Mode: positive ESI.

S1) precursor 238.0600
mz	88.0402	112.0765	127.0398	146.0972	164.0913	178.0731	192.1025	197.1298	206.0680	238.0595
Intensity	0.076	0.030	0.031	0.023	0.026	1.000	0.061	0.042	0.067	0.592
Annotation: Best ion formula, uncertain: C11H9N3NaO2+. This ion alone may not settle the call. Much of the strong signal is not assigned to this ion. Retention time: 94 s.

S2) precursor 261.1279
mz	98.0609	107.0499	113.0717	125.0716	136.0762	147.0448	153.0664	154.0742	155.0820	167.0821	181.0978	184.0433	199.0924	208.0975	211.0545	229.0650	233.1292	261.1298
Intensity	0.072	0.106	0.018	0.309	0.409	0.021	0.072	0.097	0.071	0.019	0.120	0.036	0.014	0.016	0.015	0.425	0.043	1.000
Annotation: Fragments with one fitting formula: 155.0820 C7H11N2O2+, 125.0716 C6H9N2O+, 98.0609 C5H8NO+. No confident formula. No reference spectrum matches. Retention time: 109 s.

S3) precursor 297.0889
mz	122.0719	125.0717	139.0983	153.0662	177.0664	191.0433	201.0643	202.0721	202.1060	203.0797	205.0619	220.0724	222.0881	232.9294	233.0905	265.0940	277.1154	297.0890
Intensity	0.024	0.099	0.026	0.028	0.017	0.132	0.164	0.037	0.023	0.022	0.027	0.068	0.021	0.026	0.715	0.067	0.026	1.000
ann	-	C6H9N2O+	-	-	-	C7H8N2NaO3+	-	-	-	-	-	-	-	-	C10H14N2NaO3+ loss of CH4OS	-	-	C11H18N2NaO4S+ (precursor)
Annotation: Best ion formula, uncertain: C11H18N2NaO4S+. Retention time: 88 s.

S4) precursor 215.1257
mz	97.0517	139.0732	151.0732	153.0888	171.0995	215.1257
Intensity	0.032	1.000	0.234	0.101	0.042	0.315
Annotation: Tentatively 2-N,4-N-bis(methoxymethyl)-1,3,5-triazine-2,4,6-triamine, COCNc1nc(N)nc(NCOC)n1 or a related isomer (C7H14N6O2, [M+H]+). Retention time: 53 s.
Possible structures for C7H14N6O2 [M+H]+ (probability): 2-N,2-N-bis(methoxymethyl)-1,3,5-triazine-2,4,6-triamine, COCN(COC)c1nc(N)nc(N)n1 0.30; 2-N,4-N-bis(methoxymethyl)-1,3,5-triazine-2,4,6-triamine, COCNc1nc(N)nc(NCOC)n1 0.30; something else 0.40

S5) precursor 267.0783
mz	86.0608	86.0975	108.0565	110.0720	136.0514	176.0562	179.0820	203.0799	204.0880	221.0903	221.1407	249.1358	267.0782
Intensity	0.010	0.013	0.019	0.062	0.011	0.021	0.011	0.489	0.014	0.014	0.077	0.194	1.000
ann	-	-	-	-	-	-	-	C9H12N2NaO2+ loss of CH4OS	-	-	-	-	C10H16N2NaO3S+ (precursor)
Annotation: Tentatively Cyclo(L-Pro-OMet), C[S+]([O-])CCC1NC(=O)C2CCCN2C1=O or a related isomer (C10H16N2O3S, [M+Na]+). Likely class: Carboxylic acids and derivatives. This ion alone may not settle the call. Retention time: 42 s.

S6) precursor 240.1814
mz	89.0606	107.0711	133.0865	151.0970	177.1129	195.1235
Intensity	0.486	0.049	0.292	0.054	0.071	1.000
ann	C4H9O2+	C4H11O3+	-	C6H15O4+ loss of C4H11NO	C8H17O4+ loss of C2H9NO	C8H19O5+ loss of C2H7N
Annotation: [M+NH4]+ of C10H22O5, probably 3,6,9,12-Tetraoxatetradecan-1-ol, CCOCCOCCOCCOCCO. Retention time: 62 s.
Possible structures for C10H22O5 [M+NH4]+ (probability): 3,6,9,12-Tetraoxatetradecan-1-ol, CCOCCOCCOCCOCCO 0.73; something else 0.27

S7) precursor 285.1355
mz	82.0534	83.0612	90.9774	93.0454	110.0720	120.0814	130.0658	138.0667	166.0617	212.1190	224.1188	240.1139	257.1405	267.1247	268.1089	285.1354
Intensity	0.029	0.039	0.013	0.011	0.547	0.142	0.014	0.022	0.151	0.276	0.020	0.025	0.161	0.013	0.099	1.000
ann	-	C4H7N2+	-	-	C5H8N3+	C8H10N+	-	C6H8N3O+	C7H8N3O2+	C13H14N3+ loss of C2H3NO2	-	C14H14N3O+ loss of CH3NO	C14H17N4O+ loss of CO	-	C15H14N3O2+ loss of NH3	C15H17N4O2+ (precursor)
Annotation: Likely CYCLO(-HIS-PHE), O=C1NC(Cc2cnc[nH]2)C(=O)NC1Cc1ccccc1 or a close isomer (C15H16N4O2, [M+H]+). Retention time: 99 s.
Possible structures (probability): CYCLO(-HIS-PHE), O=C1NC(Cc2cnc[nH]2)C(=O)NC1Cc1ccccc1 as [M+H]+ 0.71; Phe-his, NC(Cc1ccccc1)C(=O)NC(Cc1cnc[nH]1)C(=O)O as [M+H-H2O]+ 0.09; something else 0.20

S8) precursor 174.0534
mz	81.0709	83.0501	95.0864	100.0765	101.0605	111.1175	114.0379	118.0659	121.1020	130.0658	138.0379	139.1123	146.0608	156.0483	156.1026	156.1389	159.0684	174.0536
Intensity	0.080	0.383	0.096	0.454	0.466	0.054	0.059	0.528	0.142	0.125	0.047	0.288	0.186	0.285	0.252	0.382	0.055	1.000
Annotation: Composition C8H9NNaO2+; not identified further. This ion alone may not settle the call. Retention time: 87 s.

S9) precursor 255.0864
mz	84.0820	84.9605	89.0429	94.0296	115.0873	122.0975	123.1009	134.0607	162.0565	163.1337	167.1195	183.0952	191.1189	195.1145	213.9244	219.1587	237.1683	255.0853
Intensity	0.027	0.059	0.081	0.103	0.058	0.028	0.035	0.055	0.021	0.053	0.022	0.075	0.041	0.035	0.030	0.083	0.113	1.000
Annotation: Composition C11H12N4NaO2+; not identified further. This ion alone may not settle the call. Retention time: 77 s.

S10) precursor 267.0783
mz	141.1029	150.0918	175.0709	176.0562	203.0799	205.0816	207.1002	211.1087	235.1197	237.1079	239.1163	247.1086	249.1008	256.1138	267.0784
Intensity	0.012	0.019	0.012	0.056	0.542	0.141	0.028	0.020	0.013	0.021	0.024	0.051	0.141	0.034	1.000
ann	-	-	-	C7H9N2NaO2+•	C9H12N2NaO2+ loss of CH4OS	-	C10H16NaO3+ loss of N2S	-	-	-	-	-	-	-	C10H16N2NaO3S+ (precursor)
Annotation: C10H16N2NaO3S+; most likely C10H16N2O3S as [M+Na]+. No structure assigned. A better scan would help confirm this. Retention time: 80 s.

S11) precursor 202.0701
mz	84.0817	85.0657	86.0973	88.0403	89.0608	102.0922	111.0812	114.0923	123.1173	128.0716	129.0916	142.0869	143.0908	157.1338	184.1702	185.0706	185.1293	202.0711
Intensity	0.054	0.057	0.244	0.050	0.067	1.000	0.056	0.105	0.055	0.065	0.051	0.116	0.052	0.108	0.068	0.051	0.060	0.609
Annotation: Fragments with one fitting formula: 142.0869 C7H12NO2+, 128.0716 C6H10NO2+, 114.0923 C6H12NO+, 102.0922 C5H12NO+, 89.0608 C4H9O2+, 85.0657 C5H9O+, 84.0817 C5H10N+. No confident formula. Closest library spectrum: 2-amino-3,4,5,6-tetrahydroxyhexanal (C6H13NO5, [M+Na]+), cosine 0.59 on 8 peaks; too weak to name it. Retention time: 43 s.

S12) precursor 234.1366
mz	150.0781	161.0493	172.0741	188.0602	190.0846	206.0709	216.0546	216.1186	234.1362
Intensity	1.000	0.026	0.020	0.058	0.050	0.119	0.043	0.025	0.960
ann	C6H8N5+ loss of C5H8O	-	-	-	-	-	-	-	C11H16N5O+ (precursor)
Annotation: C11H16N5O+; most likely C11H15N5O as [M+H]+. No structure assigned. A better scan would help confirm this. Retention time: 108 s.
Possible structures for C11H15N5O [M+H]+ (probability): 2-methyl-4-[(9-methylpurin-6-yl)amino]but-2-en-1-ol, CC(=CCNc1ncnc2c1ncn2C)CO 0.29; 2-methyl-4-[(7-methylpurin-6-yl)amino]but-2-en-1-ol, CC(=CCNc1ncnc2ncn(C)c12)CO 0.04; CC(=CCNc1ncn(C)c2ncnc1-2)CO (in silico) 0.04; something else 0.63

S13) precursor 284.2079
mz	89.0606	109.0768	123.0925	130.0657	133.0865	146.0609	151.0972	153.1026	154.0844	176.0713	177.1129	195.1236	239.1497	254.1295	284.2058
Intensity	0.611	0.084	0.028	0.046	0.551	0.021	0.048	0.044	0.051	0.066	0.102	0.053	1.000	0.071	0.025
ann	C4H9O2+	-	-	-	C6H13O3+	-	C6H15O4+	-	-	-	-	C8H19O5+ loss of C4H11NO	C10H23O6+ loss of C2H7N	-	C12H30NO6+ (precursor)
Annotation: Tentatively 3,6,9,12,15-Pentaoxaheptadecan-1-ol, CCOCCOCCOCCOCCOCCO (C12H26O6, [M+NH4]+). Retention time: 107 s.
Possible structures for C12H26O6 [M+NH4]+ (probability): 3,6,9,12,15-Pentaoxaheptadecan-1-ol, CCOCCOCCOCCOCCOCCO 0.53; something else 0.47

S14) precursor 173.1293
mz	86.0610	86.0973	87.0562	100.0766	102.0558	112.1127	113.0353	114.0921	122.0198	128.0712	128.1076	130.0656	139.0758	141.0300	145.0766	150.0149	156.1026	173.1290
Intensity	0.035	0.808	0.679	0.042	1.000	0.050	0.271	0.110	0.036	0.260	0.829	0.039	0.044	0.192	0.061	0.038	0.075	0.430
ann	-	C5H12N+ loss of C3H5NO2	C3H7N2O+ loss of C5H10O	C5H10NO+ loss of C3H7NO	C4H8NO2+ loss of C4H9N	C7H14N+ loss of CH3NO2	-	C6H12NO+ loss of C2H5NO	-	C6H10NO2+ loss of C2H7N	C7H14NO+ loss of CH3NO	-	-	-	-	-	C8H14NO2+ loss of NH3	C8H17N2O2+ (precursor)
Annotation: C8H17N2O2+; most likely C8H16N2O2 as [M+H]+. No structure assigned. Retention time: 71 s.

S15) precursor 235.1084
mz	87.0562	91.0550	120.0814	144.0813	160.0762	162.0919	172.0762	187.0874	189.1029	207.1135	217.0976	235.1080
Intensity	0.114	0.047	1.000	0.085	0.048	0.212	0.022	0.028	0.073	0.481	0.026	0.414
ann	C3H7N2O+	C7H7+	C8H10N+	C10H10N+ loss of C2H5NO3	C10H10NO+ loss of C2H5NO2	C10H12NO+ loss of C2H3NO2	-	-	C11H13N2O+ loss of CH2O2	C11H15N2O2+ loss of CO	-	C12H15N2O3+ (precursor)
Annotation: Tentatively CYCLO(-PHE-SER), O=C1NC(Cc2ccccc2)C(=O)NC1CO or a related isomer (C12H14N2O3, [M+H]+). Retention time: 116 s.
Possible structures (probability): CYCLO(-PHE-SER), O=C1NC(Cc2ccccc2)C(=O)NC1CO as [M+H]+ 0.62; Ser-phe, NC(CO)C(=O)NC(Cc1ccccc1)C(=O)O as [M+H-H2O]+ 0.06; something else 0.32

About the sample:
Organisms in the study include: Epicoccum, Bacillus
Acquired on: Q Exactive
Preparation in this study: Crude extracts of 1 L cultures grown for 1 week; analysed on a Q Exactive mass spectrometer.
Sample metadata: material: crude extract of culture; time: 1 week
Title: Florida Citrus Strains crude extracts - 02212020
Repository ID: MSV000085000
